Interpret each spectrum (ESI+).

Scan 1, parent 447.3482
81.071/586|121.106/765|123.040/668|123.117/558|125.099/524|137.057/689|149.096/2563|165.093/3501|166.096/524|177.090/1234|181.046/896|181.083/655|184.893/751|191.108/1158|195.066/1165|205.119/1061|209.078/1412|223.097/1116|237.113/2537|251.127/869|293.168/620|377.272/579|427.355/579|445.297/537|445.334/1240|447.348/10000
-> Best ion formula, uncertain: C28H47O4+. Confidence 0.56. Retention 8.2 min.
Peaks: 447.348: precursor; 377.272: C23H37O4+ loss of C5H10; 251.127: C14H19O4+; 237.113: C13H17O4+; 223.097: C12H15O4+; 195.066: C10H11O4+; 191.108: C12H15O2+; 177.090: C11H13O2+; 165.093: C10H13O2+; 149.096: C10H13O+; 123.117: C9H15+; 81.071: C6H9+
Candidates for C28H46O4 [M+H]+, with the chance of each: CCCCCCCCCCCCCC1CCc2c(C)c(OC(C)C(=O)O)c(C)c(C)c2O1, p=6%; CCCCCCCCCCCCCCOc1c(C)c(C)c2c(c1C)CCC(C)(C(=O)O)O2, p=5%; CCCCCCCCCCCCCCOC(=O)C1(C)CCc2c(C)c(O)c(C)c(C)c2O1, p=3%; not listed, p=86%

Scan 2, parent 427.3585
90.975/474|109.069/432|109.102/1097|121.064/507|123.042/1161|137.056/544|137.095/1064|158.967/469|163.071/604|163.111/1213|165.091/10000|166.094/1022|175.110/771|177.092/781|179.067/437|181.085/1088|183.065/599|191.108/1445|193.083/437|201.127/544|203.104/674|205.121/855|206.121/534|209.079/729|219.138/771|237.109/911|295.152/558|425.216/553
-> Ion C29H47O2+, likely [M+H]+ of C29H46O2; structure open. Confidence 0.75. Retention 8.2 min.
Peaks: 219.138: C14H19O2+; 205.121: C13H17O2+; 201.127: C14H17O+; 191.108: C12H15O2+; 177.092: C11H13O2+; 165.091: C10H13O2+; 163.111: C11H15O+; 121.064: C8H9O+; 109.102: C8H13+
Candidates for C29H46O2 [M+H]+, with the chance of each: CC(C)=CCCC(C)=CCCC(C)CCCC1(C)CCc2c(C)c(O)c(C)c(C)c2O1, p=8%; Cc1c(C)c2c(c(C)c1O)CCC(C)(CCCC(C)CC=CC(C)C=CCC(C)C)O2, p=4%; not listed, p=88%

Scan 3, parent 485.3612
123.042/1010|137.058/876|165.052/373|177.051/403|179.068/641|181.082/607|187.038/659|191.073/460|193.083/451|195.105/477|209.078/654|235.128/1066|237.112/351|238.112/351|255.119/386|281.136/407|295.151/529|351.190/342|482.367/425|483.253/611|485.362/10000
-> Ion C29H50NaO4+, likely [M+Na]+ of C29H50O4; structure open. This ion alone may not settle the call. Confidence 0.91. Retention 8.2 min.
Peaks: 485.362: precursor; 209.078: C9H14NaO4+; 193.083: C9H14NaO3+; 191.073: C11H11O3+; 181.082: C8H14NaO3+; 179.068: C8H12NaO3+; 177.051: C8H10NaO3+; 165.052: C7H10NaO3+; 137.058: C6H10NaO2+; 123.042: C5H8NaO2+

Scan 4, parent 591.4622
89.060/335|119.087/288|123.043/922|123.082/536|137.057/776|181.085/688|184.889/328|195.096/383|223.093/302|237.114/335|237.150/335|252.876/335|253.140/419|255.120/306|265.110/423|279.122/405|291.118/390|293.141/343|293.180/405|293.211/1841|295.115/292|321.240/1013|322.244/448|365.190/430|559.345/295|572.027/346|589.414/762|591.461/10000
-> Best ion formula, uncertain: C34H64NaO6+. A better scan would help confirm this. Confidence 0.75. Retention 8.3 min.
Peaks: 591.461: precursor; 253.140: C12H22NaO4+; 237.150: C14H21O3+; 237.114: C13H17O4+; 223.093: C10H16NaO4+; 137.057: C6H10NaO2+; 123.082: C8H11O+; 119.087: C9H11+
Candidates for C34H64O6 [M+Na]+, with the chance of each: 4,7-di(nonanoyloxy)heptyl nonanoate, CCCCCCCCC(=O)OCCCC(CCCOC(=O)CCCCCCCC)OC(=O)CCCCCCCC, p=10%; not listed, p=90%

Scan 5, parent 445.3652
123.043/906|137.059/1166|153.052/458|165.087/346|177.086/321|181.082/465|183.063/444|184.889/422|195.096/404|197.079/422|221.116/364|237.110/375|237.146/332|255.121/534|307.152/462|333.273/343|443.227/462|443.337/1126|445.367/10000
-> Best ion formula, uncertain: C29H49O3+. The call may need more than this one scan. Retention 8.8 min.

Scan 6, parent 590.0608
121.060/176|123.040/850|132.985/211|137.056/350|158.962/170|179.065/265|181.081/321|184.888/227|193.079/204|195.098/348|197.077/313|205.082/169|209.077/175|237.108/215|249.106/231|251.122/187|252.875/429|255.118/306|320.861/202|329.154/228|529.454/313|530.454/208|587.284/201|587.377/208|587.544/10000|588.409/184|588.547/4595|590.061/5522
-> Likely inorganic or metal-containing ion. A better scan would help confirm this. Confidence 0.59. Retention 9.9 min.

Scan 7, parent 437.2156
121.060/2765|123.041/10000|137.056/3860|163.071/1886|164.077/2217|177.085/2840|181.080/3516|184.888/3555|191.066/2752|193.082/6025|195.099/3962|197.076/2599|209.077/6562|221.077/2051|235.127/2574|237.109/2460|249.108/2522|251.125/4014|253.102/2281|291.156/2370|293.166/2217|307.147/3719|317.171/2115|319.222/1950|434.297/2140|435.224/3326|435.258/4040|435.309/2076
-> Best ion formula, uncertain: C21H34NaO8+. This ion alone may not settle the call. Retention 10.6 min.

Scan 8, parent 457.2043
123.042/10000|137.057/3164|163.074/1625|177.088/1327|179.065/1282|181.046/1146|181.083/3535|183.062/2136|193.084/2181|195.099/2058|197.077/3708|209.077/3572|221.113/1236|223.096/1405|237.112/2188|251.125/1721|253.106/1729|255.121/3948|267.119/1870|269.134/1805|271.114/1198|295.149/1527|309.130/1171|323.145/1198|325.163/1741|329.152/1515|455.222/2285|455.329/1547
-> Best ion formula, uncertain: C20H34NaO10+. The call may need more than this one scan. Confidence 0.59. Retention 10.9 min.
Peaks: 325.163: C15H26NaO6+; 323.145: C15H24NaO6+; 309.130: C14H22NaO6+; 271.114: C11H20NaO6+; 269.134: C12H22NaO5+; 267.119: C12H20NaO5+; 251.125: C12H20NaO4+; 221.113: C11H18NaO3+; 209.077: C9H14NaO4+; 197.077: C8H14NaO4+; 195.099: C9H16NaO3+; 193.084: C9H14NaO3+; 183.062: C7H12NaO4+; 181.083: C8H14NaO3+; 181.046: C7H10NaO4+; 177.088: C9H14NaO2+; 137.057: C6H10NaO2+; 123.042: C5H8NaO2+

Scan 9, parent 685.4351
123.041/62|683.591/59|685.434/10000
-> Composition C42H63NaO4P+; not identified further. This ion alone may not settle the call. Retention 11.0 min.

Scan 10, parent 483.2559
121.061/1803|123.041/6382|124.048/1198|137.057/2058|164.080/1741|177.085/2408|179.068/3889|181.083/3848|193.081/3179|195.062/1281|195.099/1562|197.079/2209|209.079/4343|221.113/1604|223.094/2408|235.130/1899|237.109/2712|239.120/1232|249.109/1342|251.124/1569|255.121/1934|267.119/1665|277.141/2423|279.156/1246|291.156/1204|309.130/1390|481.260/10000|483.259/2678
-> Best ion formula, uncertain: C23H40NaO9+. A better scan would help confirm this. Confidence 0.68. Retention 11.0 min.
Peaks: 483.259: precursor; 309.130: C14H22NaO6+; 291.156: C15H24NaO4+; 279.156: C14H24NaO4+; 277.141: C14H22NaO4+; 267.119: C12H20NaO5+; 255.121: C11H20NaO5+; 251.124: C12H20NaO4+; 249.109: C12H18NaO4+; 237.109: C11H18NaO4+; 235.130: C12H20NaO3+; 223.094: C10H16NaO4+; 195.099: C9H16NaO3+; 195.062: C8H12NaO4+; 181.083: C8H14NaO3+; 179.068: C8H12NaO3+; 137.057: C6H10NaO2+; 123.041: C5H8NaO2+

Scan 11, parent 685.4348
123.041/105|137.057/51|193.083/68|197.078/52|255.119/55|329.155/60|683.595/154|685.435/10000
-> Best ion formula, uncertain: C42H63NaO4P+. This ion alone may not settle the call. Retention 11.0 min.

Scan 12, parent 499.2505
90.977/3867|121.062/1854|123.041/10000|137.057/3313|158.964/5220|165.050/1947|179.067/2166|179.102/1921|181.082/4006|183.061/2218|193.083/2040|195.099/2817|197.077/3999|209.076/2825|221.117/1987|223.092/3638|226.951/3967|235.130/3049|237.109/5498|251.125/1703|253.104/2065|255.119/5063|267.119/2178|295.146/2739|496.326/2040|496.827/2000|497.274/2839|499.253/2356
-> Best ion formula, uncertain: C23H40NaO10+. Confidence 0.75. Retention 11.1 min.
Peaks: 499.253: precursor; 251.125: C12H20NaO4+; 237.109: C11H18NaO4+; 235.130: C12H20NaO3+; 197.077: C8H14NaO4+; 195.099: C9H16NaO3+; 193.083: C9H14NaO3+; 181.082: C8H14NaO3+; 179.067: C8H12NaO3+; 137.057: C6H10NaO2+; 123.041: C5H8NaO2+; 121.062: C6H10NaO+

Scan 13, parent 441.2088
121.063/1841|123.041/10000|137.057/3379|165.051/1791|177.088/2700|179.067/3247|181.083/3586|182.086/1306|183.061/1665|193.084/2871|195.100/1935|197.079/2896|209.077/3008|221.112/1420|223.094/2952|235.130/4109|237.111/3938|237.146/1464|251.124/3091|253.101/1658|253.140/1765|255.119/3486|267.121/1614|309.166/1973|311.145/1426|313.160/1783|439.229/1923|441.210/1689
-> Ion C20H34NaO9+, likely [M+Na]+ of C20H34O9; structure open. A better scan would help confirm this. Confidence 0.79. Retention 11.4 min.
Peaks: 441.210: precursor; 313.160: C14H26NaO6+; 311.145: C14H24NaO6+; 309.166: C15H26NaO5+; 255.119: C11H20NaO5+; 253.140: C12H22NaO4+; 251.124: C12H20NaO4+; 237.146: C12H22NaO3+; 235.130: C12H20NaO3+; 223.094: C10H16NaO4+; 209.077: C9H14NaO4+; 197.079: C8H14NaO4+; 193.084: C9H14NaO3+; 181.083: C8H14NaO3+; 179.067: C8H12NaO3+; 177.088: C9H14NaO2+; 165.051: C7H10NaO3+; 137.057: C6H10NaO2+; 123.041: C5H8NaO2+; 121.063: C6H10NaO+

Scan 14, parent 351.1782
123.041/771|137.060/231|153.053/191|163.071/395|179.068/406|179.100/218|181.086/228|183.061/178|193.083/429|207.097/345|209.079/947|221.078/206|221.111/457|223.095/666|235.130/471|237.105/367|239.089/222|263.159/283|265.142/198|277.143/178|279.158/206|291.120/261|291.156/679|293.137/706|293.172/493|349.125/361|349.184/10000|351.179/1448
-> Best ion formula, uncertain: C17H28NaO6+. The call may need more than this one scan. Some main peaks are unassigned, so the spectrum may be mixed. Retention 11.6 min.

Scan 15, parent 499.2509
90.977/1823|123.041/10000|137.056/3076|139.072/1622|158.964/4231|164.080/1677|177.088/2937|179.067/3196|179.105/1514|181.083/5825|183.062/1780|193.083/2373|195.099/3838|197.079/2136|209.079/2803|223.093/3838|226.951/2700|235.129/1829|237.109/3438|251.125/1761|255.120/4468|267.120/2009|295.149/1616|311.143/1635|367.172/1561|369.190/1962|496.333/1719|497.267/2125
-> Best ion formula, uncertain: C23H40NaO10+. Confidence 0.75. Retention 11.7 min.
Peaks: 367.172: C17H28NaO7+; 251.125: C12H20NaO4+; 237.109: C11H18NaO4+; 223.093: C10H16NaO4+; 209.079: C9H14NaO4+; 197.079: C8H14NaO4+; 195.099: C9H16NaO3+; 193.083: C9H14NaO3+; 183.062: C7H12NaO4+; 181.083: C8H14NaO3+; 179.105: C9H16NaO2+; 179.067: C8H12NaO3+; 177.088: C9H14NaO2+; 137.056: C6H10NaO2+; 123.041: C5H8NaO2+

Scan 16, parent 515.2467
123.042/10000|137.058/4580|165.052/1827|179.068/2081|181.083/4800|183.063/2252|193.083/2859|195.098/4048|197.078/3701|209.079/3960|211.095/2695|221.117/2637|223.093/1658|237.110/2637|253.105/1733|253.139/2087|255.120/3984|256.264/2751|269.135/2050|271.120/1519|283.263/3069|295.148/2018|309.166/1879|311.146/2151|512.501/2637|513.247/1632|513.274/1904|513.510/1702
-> Best ion formula, uncertain: C21H35N6O9+. The call may need more than this one scan. Confidence 0.56. Retention 11.7 min.
Peaks: 253.139: C9H21N2O6+

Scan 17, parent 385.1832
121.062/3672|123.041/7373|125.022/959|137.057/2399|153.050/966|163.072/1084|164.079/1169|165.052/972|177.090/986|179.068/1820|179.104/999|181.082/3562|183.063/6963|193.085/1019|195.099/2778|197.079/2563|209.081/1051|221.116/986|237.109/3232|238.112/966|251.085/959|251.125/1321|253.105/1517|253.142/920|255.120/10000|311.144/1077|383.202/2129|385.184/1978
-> Best ion formula, uncertain: C17H30NaO8+. Confidence 0.60. Retention 11.8 min.
Peaks: 385.184: precursor; 311.144: C14H24NaO6+ loss of C3H6O2; 255.120: C11H20NaO5+; 253.142: C12H22NaO4+; 253.105: C11H18NaO5+; 251.125: C12H20NaO4+; 237.109: C11H18NaO4+; 221.116: C11H18NaO3+; 197.079: C8H14NaO4+; 195.099: C9H16NaO3+; 183.063: C7H12NaO4+; 181.082: C8H14NaO3+; 179.104: C9H16NaO2+; 179.068: C8H12NaO3+; 165.052: C7H10NaO3+; 163.072: C8H12NaO2+; 137.057: C6H10NaO2+; 123.041: C5H8NaO2+; 121.062: C6H10NaO+

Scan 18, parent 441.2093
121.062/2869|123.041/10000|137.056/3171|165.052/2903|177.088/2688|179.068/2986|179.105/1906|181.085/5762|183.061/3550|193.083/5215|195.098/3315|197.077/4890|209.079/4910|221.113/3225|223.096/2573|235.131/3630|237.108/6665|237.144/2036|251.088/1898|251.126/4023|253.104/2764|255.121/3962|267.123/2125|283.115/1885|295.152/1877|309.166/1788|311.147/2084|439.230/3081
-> Ion C20H34NaO9+, likely [M+Na]+ of C20H34O9; structure open. A better scan would help confirm this. Confidence 0.71. Retention 11.9 min.
Peaks: 309.166: C15H26NaO5+; 295.152: C14H24NaO5+; 253.104: C11H18NaO5+; 251.126: C12H20NaO4+; 251.088: C11H16NaO5+; 237.108: C11H18NaO4+; 221.113: C11H18NaO3+; 209.079: C9H14NaO4+; 197.077: C8H14NaO4+; 195.098: C9H16NaO3+; 193.083: C9H14NaO3+; 179.105: C9H16NaO2+; 179.068: C8H12NaO3+; 177.088: C9H14NaO2+; 165.052: C7H10NaO3+; 123.041: C5H8NaO2+; 121.062: C6H10NaO+

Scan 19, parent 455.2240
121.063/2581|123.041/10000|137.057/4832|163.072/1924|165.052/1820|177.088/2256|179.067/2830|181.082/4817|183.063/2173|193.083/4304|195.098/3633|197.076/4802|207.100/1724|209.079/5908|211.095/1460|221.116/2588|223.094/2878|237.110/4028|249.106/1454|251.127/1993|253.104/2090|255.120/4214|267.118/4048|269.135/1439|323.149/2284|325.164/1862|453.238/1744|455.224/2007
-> Best ion formula, uncertain: C21H36NaO9+. A better scan would help confirm this. Confidence 0.79. Retention 11.9 min.
Peaks: 455.224: precursor; 323.149: C15H24NaO6+; 269.135: C12H22NaO5+; 267.118: C12H20NaO5+; 255.120: C11H20NaO5+; 253.104: C11H18NaO5+; 237.110: C11H18NaO4+; 223.094: C10H16NaO4+; 211.095: C9H16NaO4+; 209.079: C9H14NaO4+; 195.098: C9H16NaO3+; 193.083: C9H14NaO3+; 183.063: C7H12NaO4+; 179.067: C8H12NaO3+; 177.088: C9H14NaO2+; 165.052: C7H10NaO3+; 163.072: C8H12NaO2+; 137.057: C6H10NaO2+; 123.041: C5H8NaO2+; 121.063: C6H10NaO+

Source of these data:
Organism: Mus musculus
Acquired on: maXis
Study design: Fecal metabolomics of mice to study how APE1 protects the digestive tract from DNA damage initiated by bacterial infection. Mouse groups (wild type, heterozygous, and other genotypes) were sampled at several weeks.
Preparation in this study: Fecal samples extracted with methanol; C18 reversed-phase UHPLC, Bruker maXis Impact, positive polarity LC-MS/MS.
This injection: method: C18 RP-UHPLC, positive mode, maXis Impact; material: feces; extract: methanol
Project: SEED Mouse Fecal
Keywords: mouse, fecal, SEED
